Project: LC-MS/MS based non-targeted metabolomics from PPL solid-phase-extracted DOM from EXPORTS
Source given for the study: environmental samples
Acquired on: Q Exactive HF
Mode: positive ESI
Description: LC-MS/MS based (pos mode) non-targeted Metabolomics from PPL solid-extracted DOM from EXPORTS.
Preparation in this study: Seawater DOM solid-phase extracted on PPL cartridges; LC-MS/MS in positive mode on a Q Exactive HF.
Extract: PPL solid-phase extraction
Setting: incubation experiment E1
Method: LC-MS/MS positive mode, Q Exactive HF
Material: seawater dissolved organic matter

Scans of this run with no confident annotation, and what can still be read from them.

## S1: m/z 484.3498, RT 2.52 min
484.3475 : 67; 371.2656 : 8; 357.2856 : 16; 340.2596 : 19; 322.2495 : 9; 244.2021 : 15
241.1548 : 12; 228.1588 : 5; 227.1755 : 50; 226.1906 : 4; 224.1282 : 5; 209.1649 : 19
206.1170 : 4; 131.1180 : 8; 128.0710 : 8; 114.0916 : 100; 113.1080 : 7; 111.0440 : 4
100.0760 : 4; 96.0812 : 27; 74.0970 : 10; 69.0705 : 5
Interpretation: Tentative formulas, best first: C24H46N5O5+ 0.25. Small ions: 131.1180 C6H15N2O+, 128.0710 C6H10NO2+, 114.0916 C6H12NO+, 113.1080 C6H13N2+, 96.0812 C6H10N+, 74.0970 C4H12N+.

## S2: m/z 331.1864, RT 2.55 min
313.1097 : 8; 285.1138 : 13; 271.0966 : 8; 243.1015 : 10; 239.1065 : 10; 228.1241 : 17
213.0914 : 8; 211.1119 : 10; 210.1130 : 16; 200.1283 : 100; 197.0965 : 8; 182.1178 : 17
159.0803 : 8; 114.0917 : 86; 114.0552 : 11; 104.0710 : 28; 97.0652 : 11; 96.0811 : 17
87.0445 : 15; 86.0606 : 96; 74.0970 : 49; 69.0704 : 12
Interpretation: [M+H]+ of C15H26N2O6; a weak lead is O=C(O)CCCNC(=O)CCCCCC(=O)NCCCC(=O)O or something close to it. Likely class: Carboxylic acids and derivatives. (p = 0.52).
Annotated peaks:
  69.0704 = C5H9+
  74.0970 = C4H12N+
  86.0606 = C4H8NO+
  87.0445 = C4H7O2+
  96.0811 = C6H10N+
  97.0652 = C6H9O+
  104.0710 = C4H10NO2+
  114.0552 = C5H8NO2+
  114.0917 = C6H12NO+
  159.0803 = C11H11O+
  182.1178 = C10H16NO2+
  197.0965 = C14H13O+
  200.1283 = C10H18NO3+
  210.1130 = C11H16NO3+
  213.0914 = C14H13O2+
  228.1241 = C11H18NO4+

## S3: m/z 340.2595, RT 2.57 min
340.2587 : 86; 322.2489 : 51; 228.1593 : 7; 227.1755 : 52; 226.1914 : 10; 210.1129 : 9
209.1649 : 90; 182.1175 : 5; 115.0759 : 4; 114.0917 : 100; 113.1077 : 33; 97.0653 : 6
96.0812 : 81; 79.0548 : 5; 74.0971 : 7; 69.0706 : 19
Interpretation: Likely O=C1CCCCCNC(=O)CCCCCNC(=O)CCCCCN1 (C18H33N3O3, [M+H]+). Likely class: Lactams. (p = 0.75).
Ranked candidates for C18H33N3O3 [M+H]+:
  O=C1CCCCCNC(=O)CCCCCNC(=O)CCCCCN1 0.75
  none of these 0.25
Annotated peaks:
  69.0706 = C5H9+
  74.0971 = C4H12N+
  79.0548 = C6H7+
  96.0812 = C6H10N+
  97.0653 = C6H9O+
  113.1077 = C6H13N2+
  114.0917 = C6H12NO+
  115.0759 = C6H11O2+
  182.1175 = C10H16NO2+
  209.1649 = C12H21N2O+
  210.1129 = C11H16NO3+
  226.1914 = C12H24N3O+
  227.1755 = C12H23N2O2+
  228.1593 = C12H22NO3+
  340.2587 = precursor

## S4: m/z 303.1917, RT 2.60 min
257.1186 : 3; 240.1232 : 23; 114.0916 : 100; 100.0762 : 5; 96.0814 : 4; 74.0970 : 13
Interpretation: Tentative composition C14H27N2O5+. This scan alone may not settle the call. (p = 0.68).
Annotated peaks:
  74.0970 = C4H12N+
  100.0762 = C5H10NO+
  114.0916 = C6H12NO+
  240.1232 = C12H18NO4+ (loss of C2H9NO)

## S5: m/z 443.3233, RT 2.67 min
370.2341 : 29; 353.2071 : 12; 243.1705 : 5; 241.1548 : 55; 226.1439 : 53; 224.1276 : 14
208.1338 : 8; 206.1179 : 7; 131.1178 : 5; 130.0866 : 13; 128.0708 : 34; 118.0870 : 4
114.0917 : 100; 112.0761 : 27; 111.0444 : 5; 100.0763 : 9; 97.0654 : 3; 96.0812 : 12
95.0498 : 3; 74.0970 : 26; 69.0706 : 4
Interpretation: Ion C22H43N4O5+, likely [M+H]+ of C22H42N4O5; structure open. This scan alone may not settle the call. (p = 0.86).
Ranked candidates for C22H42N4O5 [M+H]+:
  NCCCCCCNC(=O)CCCCC(=O)NCCCCCCNC(=O)CCC(=O)O (in silico) 0.12
  none of these 0.88
Annotated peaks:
  69.0706 = C5H9+
  74.0970 = C4H12N+
  96.0812 = C6H10N+
  100.0763 = C5H10NO+
  111.0444 = C6H7O2+
  112.0761 = C6H10NO+
  114.0917 = C6H12NO+
  128.0708 = C6H10NO2+
  130.0866 = C6H12NO2+
  131.1178 = C6H15N2O+
  206.1179 = C12H16NO2+
  208.1338 = C12H18NO2+
  224.1276 = C10H16N4O2+•
  226.1439 = C12H20NO3+
  241.1548 = C12H21N2O3+
  243.1705 = C12H23N2O3+
  370.2341 = C18H32N3O5+ (loss of C4H11N)

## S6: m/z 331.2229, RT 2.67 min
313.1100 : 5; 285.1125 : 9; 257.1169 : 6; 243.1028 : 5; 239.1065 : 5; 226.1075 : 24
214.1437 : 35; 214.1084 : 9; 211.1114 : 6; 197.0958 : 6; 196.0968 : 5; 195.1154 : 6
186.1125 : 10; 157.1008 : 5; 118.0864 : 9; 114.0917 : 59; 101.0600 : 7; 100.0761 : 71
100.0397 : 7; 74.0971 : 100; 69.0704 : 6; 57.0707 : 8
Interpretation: Ion C16H31N2O5+, likely [M+H]+ of C16H30N2O5; structure open. This scan alone may not settle the call. (p = 0.76).
Annotated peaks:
  57.0707 = C4H9+
  69.0704 = C5H9+
  74.0971 = C4H12N+
  100.0397 = C4H6NO2+
  100.0761 = C5H10NO+
  101.0600 = C5H9O2+
  114.0917 = C6H12NO+
  118.0864 = C5H12NO2+
  157.1008 = C12H13+
  186.1125 = C9H16NO3+
  214.1084 = C10H16NO4+
  214.1437 = C11H20NO3+

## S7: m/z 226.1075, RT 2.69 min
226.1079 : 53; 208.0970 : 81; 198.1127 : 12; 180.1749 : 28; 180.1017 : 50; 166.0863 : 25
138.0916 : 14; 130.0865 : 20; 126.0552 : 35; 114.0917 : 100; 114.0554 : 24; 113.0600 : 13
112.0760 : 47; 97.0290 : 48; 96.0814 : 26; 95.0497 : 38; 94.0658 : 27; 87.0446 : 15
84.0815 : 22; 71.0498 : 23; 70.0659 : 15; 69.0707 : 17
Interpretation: Ion C11H16NO4+, likely [M+H]+ of C11H15NO4; structure open. (p = 0.71).
Annotated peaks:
  69.0707 = C5H9+
  70.0659 = C4H8N+
  71.0498 = C4H7O+
  84.0815 = C5H10N+
  87.0446 = C4H7O2+
  94.0658 = C6H8N+
  95.0497 = C6H7O+
  96.0814 = C6H10N+
  97.0290 = C5H5O2+
  112.0760 = C6H10NO+
  113.0600 = C6H9O2+
  114.0554 = C5H8NO2+
  114.0917 = C6H12NO+
  126.0552 = C6H8NO2+
  130.0865 = C6H12NO2+ (loss of C5H4O2)
  138.0916 = C8H12NO+ (loss of C3H4O3)
  166.0863 = C9H12NO2+ (loss of C2H4O2)
  180.1017 = C10H14NO2+ (loss of CH2O2)
  198.1127 = C10H16NO3+ (loss of CO)
  208.0970 = C11H14NO3+ (loss of H2O)
  226.1079 = precursor

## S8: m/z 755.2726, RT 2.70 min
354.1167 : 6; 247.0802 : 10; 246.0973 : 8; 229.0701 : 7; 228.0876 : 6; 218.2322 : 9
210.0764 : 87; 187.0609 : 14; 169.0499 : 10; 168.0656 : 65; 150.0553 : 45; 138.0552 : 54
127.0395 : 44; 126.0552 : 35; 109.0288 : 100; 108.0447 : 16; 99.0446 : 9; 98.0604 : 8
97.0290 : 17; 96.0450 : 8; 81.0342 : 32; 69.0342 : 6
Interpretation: Tentative composition C30H47N2O20+. (p = 0.55).
Annotated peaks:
  69.0342 = C4H5O+
  81.0342 = C5H5O+
  96.0450 = C5H6NO+
  97.0290 = C5H5O2+
  98.0604 = C5H8NO+
  99.0446 = C5H7O2+
  108.0447 = C6H6NO+
  109.0288 = C6H5O2+
  126.0552 = C6H8NO2+
  127.0395 = C6H7O3+
  138.0552 = C7H8NO2+
  150.0553 = C8H8NO2+
  168.0656 = C8H10NO3+
  169.0499 = C8H9O4+
  187.0609 = C8H11O5+
  210.0764 = C10H12NO4+
  228.0876 = C10H14NO5+
  246.0973 = C10H16NO6+

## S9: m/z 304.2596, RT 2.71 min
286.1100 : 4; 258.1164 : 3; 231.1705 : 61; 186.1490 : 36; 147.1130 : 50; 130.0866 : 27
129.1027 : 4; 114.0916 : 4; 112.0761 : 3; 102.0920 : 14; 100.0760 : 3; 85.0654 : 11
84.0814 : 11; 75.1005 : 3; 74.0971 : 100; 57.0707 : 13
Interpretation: Tentative formulas, best first: C15H34N3O3+ 0.49. Small ions: 147.1130 C6H15N2O2+, 130.0866 C6H12NO2+, 102.0920 C5H12NO+, 85.0654 C5H9O+, 84.0814 C5H10N+, 74.0971 C4H12N+.

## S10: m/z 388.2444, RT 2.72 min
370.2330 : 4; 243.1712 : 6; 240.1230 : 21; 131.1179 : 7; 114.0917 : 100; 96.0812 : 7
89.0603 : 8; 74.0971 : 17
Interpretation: Tentative composition C18H34N3O6+. (p = 0.63).
Annotated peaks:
  74.0971 = C4H12N+
  89.0603 = C4H9O2+
  96.0812 = C6H10N+
  114.0917 = C6H12NO+
  131.1179 = C6H15N2O+
  240.1230 = C12H18NO4+
  243.1712 = C12H23N2O3+

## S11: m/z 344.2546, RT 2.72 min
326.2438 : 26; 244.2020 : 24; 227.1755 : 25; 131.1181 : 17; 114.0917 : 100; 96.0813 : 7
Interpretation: Ion C17H34N3O4+, likely [M+H]+ of C17H33N3O4; structure open. (p = 0.90).
Annotated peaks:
  96.0813 = C6H10N+
  114.0917 = C6H12NO+
  131.1181 = C6H15N2O+
  227.1755 = C12H23N2O2+
  244.2020 = C12H26N3O2+

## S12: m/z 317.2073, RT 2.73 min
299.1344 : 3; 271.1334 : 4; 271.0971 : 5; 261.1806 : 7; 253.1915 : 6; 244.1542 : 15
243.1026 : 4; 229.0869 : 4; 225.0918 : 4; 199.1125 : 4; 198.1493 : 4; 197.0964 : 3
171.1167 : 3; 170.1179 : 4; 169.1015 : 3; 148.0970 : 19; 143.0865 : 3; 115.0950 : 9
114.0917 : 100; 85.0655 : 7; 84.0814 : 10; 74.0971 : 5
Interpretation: Ion C15H29N2O5+, likely [M+H]+ of C15H28N2O5; structure open. (p = 0.78).
Annotated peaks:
  74.0971 = C4H12N+
  84.0814 = C5H10N+
  85.0655 = C5H9O+
  114.0917 = C6H12NO+
  148.0970 = C6H14NO3+
  198.1493 = C11H20NO2+
  253.1915 = C14H25N2O2+ (loss of CH2O2 + H2O)

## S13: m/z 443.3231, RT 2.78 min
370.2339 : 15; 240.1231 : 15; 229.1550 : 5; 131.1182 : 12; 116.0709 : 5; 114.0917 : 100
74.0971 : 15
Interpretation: Tentative formulas, best first: C22H43N4O5+ 0.70. The first would be C22H42N4O5 as [M+H]+. Assuming C22H43N4O5+: assigned ions: 370.2339 C18H32N3O5+, 240.1231 C12H18NO4+, 229.1550 C11H21N2O3+, 131.1182 C6H15N2O+, 116.0709 C5H10NO2+, 114.0917 C6H12NO+, 74.0971 C4H12N+.

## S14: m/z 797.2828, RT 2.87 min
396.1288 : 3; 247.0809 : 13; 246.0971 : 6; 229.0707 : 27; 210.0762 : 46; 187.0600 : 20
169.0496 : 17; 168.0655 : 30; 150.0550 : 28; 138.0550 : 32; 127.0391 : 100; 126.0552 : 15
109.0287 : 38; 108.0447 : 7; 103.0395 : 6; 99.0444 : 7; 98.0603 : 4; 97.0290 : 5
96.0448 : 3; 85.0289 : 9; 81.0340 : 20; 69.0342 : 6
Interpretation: Tentative composition C32H49N2O21+. (p = 0.55).
Annotated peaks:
  69.0342 = C4H5O+
  81.0340 = C5H5O+
  85.0289 = C4H5O2+
  97.0290 = C5H5O2+
  98.0603 = C5H8NO+
  99.0444 = C5H7O2+
  103.0395 = C4H7O3+
  108.0447 = C6H6NO+
  109.0287 = C6H5O2+
  126.0552 = C6H8NO2+
  127.0391 = C6H7O3+
  138.0550 = C7H8NO2+
  150.0550 = C8H8NO2+
  168.0655 = C8H10NO3+
  169.0496 = C8H9O4+
  187.0600 = C8H11O5+
  210.0762 = C10H12NO4+
  229.0707 = C10H13O6+
  246.0971 = C10H16NO6+

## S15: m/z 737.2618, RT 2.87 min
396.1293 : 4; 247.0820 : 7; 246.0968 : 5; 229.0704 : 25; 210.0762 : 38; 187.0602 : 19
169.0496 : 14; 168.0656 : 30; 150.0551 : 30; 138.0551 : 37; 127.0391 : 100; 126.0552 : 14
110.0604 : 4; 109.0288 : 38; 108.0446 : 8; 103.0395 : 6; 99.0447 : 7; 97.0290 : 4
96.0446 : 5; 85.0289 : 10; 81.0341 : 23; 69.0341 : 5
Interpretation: Small ions: 168.0656 C8H10NO3+, 150.0551 C8H8NO2+, 138.0551 C7H8NO2+, 127.0391 C6H7O3+, 126.0552 C6H8NO2+, 109.0288 C6H5O2+, 108.0446 C6H6NO+, 103.0395 C4H7O3+, 99.0447 C5H7O2+, 85.0289 C4H5O2+, 81.0341 C5H5O+, 69.0341 C4H5O+.
